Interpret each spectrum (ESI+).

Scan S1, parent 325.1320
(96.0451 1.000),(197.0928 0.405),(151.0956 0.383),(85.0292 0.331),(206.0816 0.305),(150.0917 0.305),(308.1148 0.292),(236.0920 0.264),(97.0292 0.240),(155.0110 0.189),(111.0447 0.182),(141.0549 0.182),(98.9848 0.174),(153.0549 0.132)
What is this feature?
Low-mass fragments fit 153.0549 C8H9O3+, 150.0917 C9H12NO+, 141.0549 C7H9O3+, 111.0447 C6H7O2+, 97.0292 C5H5O2+, 96.0451 C5H6NO+, 85.0292 C4H5O2+. Formula: undetermined. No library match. tR 193 s.

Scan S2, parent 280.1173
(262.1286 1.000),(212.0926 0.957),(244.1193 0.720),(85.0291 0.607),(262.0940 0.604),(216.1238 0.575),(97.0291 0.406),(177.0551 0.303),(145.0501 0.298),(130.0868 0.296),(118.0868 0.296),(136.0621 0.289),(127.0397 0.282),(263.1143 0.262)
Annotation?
Low-mass fragments fit 145.0501 C6H9O4+, 136.0621 C5H6N5+, 130.0868 C6H12NO2+, 127.0397 C6H7O3+, 118.0868 C5H12NO2+, 97.0291 C5H5O2+, 85.0291 C4H5O2+. Formula: undetermined. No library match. tR 193 s.

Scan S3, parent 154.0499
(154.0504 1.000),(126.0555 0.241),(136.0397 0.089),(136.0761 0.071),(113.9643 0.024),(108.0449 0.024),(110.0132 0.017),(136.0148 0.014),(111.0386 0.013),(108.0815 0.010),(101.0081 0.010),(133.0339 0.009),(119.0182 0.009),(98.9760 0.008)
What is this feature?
Ion C7H8NO3+, likely [M+H]+ of C7H7NO3; structure open. A better scan would help confirm this. Estimated probability 0.92. tR 194 s.
Annotated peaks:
- 108.0449 = C6H6NO+ (CH2O2 lost)
- 126.0555 = C6H8NO2+ (CO lost)
- 136.0397 = C7H6NO2+ (H2O lost)
- 154.0504 = C7H8NO3+ (precursor)
Structure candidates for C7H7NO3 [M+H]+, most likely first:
- 5-Aminosalicylic acid, Nc1ccc(O)c(C(=O)O)c1, p=0.19
- 3-Hydroxyanthranilic acid, Nc1c(O)cccc1C(=O)O, p=0.04
- none of these, p=0.77

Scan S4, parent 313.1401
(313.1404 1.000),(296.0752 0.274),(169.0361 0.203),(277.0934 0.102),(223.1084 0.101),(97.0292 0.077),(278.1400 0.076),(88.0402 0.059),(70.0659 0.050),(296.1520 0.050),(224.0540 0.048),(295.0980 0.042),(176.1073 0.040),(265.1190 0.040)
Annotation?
Low-mass fragments fit 97.0292 C5H5O2+, 88.0402 C3H6NO2+, 70.0659 C4H8N+. Formula: undetermined. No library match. tR 195 s.

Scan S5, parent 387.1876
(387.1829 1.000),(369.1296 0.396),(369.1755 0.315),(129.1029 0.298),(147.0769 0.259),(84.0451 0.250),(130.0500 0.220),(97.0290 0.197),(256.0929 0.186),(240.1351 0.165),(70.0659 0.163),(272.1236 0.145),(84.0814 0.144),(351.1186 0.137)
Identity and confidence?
Low-mass fragments fit 147.0769 C5H11N2O3+, 130.0500 C5H8NO3+, 129.1029 C6H13N2O+, 97.0290 C5H5O2+, 84.0814 C5H10N+, 84.0451 C4H6NO+, 70.0659 C4H8N+. Formula: undetermined. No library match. tR 196 s.

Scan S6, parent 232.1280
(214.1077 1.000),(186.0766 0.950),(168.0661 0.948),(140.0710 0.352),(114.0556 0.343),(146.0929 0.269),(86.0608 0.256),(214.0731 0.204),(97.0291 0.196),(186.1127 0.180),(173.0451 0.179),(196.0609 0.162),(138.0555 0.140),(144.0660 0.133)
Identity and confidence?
Low-mass fragments fit 146.0929 C5H12N3O2+, 144.0660 C6H10NO3+, 140.0710 C7H10NO2+, 114.0556 C5H8NO2+, 97.0291 C5H5O2+, 86.0608 C4H8NO+. Formula: undetermined. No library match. tR 197 s.

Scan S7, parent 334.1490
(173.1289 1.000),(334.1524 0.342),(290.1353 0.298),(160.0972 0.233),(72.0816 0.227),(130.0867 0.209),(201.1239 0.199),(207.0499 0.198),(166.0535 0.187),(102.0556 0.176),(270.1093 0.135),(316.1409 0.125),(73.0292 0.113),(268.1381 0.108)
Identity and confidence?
Best ion formula, uncertain: C14H24NO8+. Another ion of the same compound would help confirm this. tR 201 s.

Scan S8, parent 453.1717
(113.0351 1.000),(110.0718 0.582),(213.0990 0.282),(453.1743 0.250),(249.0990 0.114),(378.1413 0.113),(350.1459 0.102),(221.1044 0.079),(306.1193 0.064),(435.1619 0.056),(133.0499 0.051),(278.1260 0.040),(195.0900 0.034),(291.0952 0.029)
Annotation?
Best ion formula, uncertain: C18H25N6O8+. A better scan would help confirm this. Estimated probability 0.61. tR 202 s.
Annotated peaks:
- 110.0718 = C5H8N3+
- 113.0351 = C4H5N2O2+
- 133.0499 = C5H9O4+
- 213.0990 = C8H13N4O3+
- 221.1044 = C10H13N4O2+
- 249.0990 = C11H13N4O3+
- 278.1260 = C12H16N5O3+
- 306.1193 = C12H20NO8+
- 378.1413 = C16H20N5O6+ (C2H5NO2 lost)
- 453.1743 = C18H25N6O8+ (precursor)

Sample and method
Source given for the study: cereal vinegar sediment (food)
Acquired on: Q Exactive HF-X
Preparation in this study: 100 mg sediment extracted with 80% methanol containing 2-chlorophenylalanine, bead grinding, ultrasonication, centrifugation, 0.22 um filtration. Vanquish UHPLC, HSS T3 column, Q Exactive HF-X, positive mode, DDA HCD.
Extract: 80% methanol
Material: cereal vinegar sediment
Method: positive mode, HSS T3, Q Exactive HF-X
Title: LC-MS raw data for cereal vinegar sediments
Tags: cereal vinegar sediment, LC-MS
